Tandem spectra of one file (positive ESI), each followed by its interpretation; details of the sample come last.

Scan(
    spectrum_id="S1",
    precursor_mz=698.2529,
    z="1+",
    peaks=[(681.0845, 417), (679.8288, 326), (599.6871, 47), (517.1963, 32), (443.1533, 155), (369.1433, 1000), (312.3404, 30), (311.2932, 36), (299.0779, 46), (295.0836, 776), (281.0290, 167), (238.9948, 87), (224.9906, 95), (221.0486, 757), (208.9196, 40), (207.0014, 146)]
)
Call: Likely siloxane background ion. A better scan would help confirm this. Estimated probability 0.93. Observed at 3837 s.

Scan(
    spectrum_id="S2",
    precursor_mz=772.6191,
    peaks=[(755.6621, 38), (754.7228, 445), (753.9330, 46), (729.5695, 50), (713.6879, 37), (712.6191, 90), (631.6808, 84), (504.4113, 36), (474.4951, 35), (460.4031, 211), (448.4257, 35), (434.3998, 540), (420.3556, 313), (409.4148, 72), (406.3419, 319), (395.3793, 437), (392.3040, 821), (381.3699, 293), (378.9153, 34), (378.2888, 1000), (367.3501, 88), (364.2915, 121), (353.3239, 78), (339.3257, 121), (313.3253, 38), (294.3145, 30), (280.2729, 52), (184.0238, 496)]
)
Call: Ion formula C44H87NO7P+; adduct and structure open. A better scan would help confirm this. Observed at 3838 s.

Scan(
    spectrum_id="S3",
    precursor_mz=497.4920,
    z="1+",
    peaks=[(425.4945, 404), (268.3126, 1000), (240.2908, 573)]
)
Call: Ion formula probably C32H65O3+. Estimated probability 0.54. Observed at 3841 s.
Possible structures for C32H64O3 [M+H]+ (probability): tetradecyl 12-hydroxyoctadecanoate, CCCCCCCCCCCCCCOC(=O)CCCCCCCCCCC(O)CCCCCC (0.12); none of these (0.88)

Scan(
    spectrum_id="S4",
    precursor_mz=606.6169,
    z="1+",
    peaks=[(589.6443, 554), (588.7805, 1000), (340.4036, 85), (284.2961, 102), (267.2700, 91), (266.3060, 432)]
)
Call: Ion formula C40H80NO2+; adduct and structure open. A better scan would help confirm this. Some main peaks are unassigned, so the spectrum may be mixed. Observed at 3844 s.

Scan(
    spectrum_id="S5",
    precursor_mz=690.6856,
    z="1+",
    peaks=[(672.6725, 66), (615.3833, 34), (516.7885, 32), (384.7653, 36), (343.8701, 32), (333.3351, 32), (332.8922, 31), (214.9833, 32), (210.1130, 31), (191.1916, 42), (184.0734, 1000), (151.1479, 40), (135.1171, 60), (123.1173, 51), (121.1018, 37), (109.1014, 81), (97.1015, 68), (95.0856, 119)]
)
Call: Fragments with one fitting formula: 135.1171 C10H15+, 123.1173 C9H15+, 109.1014 C8H13+, 97.1015 C7H13+, 95.0856 C7H11+. Observed at 3844 s.

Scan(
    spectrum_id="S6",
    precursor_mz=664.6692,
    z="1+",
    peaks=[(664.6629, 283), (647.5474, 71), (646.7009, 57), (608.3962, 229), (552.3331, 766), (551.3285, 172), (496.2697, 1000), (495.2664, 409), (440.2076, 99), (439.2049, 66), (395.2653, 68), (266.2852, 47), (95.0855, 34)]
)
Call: Likely inorganic or metal-containing ion. A better scan would help confirm this. Estimated probability 0.78. Observed at 3845 s.

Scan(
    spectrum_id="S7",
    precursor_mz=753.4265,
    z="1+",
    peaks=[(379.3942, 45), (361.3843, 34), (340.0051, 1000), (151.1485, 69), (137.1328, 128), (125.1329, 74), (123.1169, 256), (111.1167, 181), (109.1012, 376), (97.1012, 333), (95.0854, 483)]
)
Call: Fragments with one fitting formula: 151.1485 C11H19+, 137.1328 C10H17+, 125.1329 C9H17+, 123.1169 C9H15+, 111.1167 C8H15+, 109.1012 C8H13+, 97.1012 C7H13+, 95.0854 C7H11+. Observed at 3848 s.

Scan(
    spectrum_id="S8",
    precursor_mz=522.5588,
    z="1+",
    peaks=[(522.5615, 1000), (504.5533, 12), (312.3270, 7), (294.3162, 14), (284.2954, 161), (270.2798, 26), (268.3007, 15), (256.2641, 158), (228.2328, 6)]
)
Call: Likely formula C35H71NO ([M+H]+, ion C35H72NO+). Estimated probability 0.83. Observed at 3861 s.
Possible structures for C35H71NO [M+H]+ (probability): N-heptadecyloctadecanamide, CCCCCCCCCCCCCCCCCNC(=O)CCCCCCCCCCCCCCCCC (0.23); CCCCCCCCCCCCCCCCCCCNC(=O)CCCCCCCCCCCCCCC (in silico) (0.13); N-octadecylheptadecanamide, CCCCCCCCCCCCCCCCCCNC(=O)CCCCCCCCCCCCCCCC (0.03); none of these (0.61)
Peak assignments: m/z 522.5615 precursor; m/z 312.3270 C20H42NO+; m/z 294.3162 C20H40N+; m/z 284.2954 C18H38NO+; m/z 270.2798 C17H36NO+; m/z 268.3007 C18H38N+; m/z 256.2641 C16H34NO+

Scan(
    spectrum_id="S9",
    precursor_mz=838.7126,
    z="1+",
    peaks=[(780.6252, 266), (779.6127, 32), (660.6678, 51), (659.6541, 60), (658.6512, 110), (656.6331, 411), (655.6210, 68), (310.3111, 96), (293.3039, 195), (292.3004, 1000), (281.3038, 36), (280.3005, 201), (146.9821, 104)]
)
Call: A weak lead: HexCer 44:2;O2, C50H95NO8, [M+H]+. Estimated probability 0.57. Observed at 3863 s.
Peak assignments: m/z 660.6678 C44H86NO2+; m/z 658.6512 C44H84NO2+; m/z 310.3111 C20H40NO+; m/z 292.3004 C20H38N+; m/z 280.3005 C19H38N+

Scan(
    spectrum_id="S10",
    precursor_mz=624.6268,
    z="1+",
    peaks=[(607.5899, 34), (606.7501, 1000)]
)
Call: Ion formula probably C40H82NO3+. This ion alone may not settle the call. Some main peaks are unassigned, so the spectrum may be mixed. Observed at 3865 s.

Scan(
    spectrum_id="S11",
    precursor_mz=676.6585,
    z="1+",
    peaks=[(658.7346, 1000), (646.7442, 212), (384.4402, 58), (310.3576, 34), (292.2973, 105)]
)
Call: Ion formula C44H86NO3+; adduct and structure open. A better scan would help confirm this. Some main peaks are unassigned, so the spectrum may be mixed. Observed at 3868 s.

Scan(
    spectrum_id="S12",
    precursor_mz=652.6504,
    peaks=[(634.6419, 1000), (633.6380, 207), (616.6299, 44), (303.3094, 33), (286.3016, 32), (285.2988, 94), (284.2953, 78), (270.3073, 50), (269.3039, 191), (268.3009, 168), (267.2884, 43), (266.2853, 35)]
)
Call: Ion formula probably C42H84NO3+. What was isolated is the M+2 isotope of that ion. Observed at 3869 s.

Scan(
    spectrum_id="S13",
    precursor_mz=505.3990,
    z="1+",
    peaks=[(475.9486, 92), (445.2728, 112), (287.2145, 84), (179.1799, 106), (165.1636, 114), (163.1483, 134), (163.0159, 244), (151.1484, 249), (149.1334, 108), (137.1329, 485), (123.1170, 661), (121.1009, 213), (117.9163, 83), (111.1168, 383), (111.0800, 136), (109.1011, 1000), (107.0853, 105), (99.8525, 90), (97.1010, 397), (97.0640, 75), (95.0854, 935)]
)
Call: Ion formula probably C30H53N2O4+. A better scan would help confirm this. Estimated probability 0.80. Observed at 3871 s.
Peak assignments: m/z 179.1799 C13H23+; m/z 165.1636 C12H21+; m/z 163.1483 C12H19+; m/z 151.1484 C11H19+; m/z 149.1334 C11H17+; m/z 137.1329 C10H17+; m/z 123.1170 C9H15+; m/z 121.1009 C9H13+; m/z 111.1168 C8H15+; m/z 111.0800 C7H11O+; m/z 109.1011 C8H13+; m/z 107.0853 C8H11+; m/z 97.1010 C7H13+; m/z 97.0640 C6H9O+; m/z 95.0854 C7H11+

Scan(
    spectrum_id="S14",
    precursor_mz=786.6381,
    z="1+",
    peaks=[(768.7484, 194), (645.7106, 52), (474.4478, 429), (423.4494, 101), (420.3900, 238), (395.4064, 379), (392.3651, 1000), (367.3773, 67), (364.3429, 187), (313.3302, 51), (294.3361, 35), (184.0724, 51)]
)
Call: Ion formula C45H89NO7P+; adduct and structure open. A better scan would help confirm this. Observed at 3882 s.

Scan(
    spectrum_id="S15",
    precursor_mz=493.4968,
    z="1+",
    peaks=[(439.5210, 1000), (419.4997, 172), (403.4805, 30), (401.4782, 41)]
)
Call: Ion formula probably C33H65O2+. A better scan would help confirm this. Some main peaks are unassigned, so the spectrum may be mixed. Observed at 3888 s.

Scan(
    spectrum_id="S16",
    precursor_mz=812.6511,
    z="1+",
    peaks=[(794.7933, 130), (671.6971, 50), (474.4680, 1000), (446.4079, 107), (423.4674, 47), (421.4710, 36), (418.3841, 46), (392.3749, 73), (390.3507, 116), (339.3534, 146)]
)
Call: Likely formula C47H90NO7P ([M+H]+, ion C47H91NO7P+). A better scan would help confirm this. Estimated probability 0.92. Observed at 3889 s.
Peak assignments: m/z 474.4680 C32H60NO+

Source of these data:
Sample origin: Homo sapiens
Mass spectrometer: LTQ Orbitrap Velos
Preparation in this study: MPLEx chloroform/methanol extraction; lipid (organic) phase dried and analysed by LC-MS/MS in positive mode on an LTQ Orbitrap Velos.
Method: lipidomics, positive mode
Treatment: MERS-CoV delta4b mutant infection
Time: 12 hours
Material: Calu-3 2B4 cells
Dataset: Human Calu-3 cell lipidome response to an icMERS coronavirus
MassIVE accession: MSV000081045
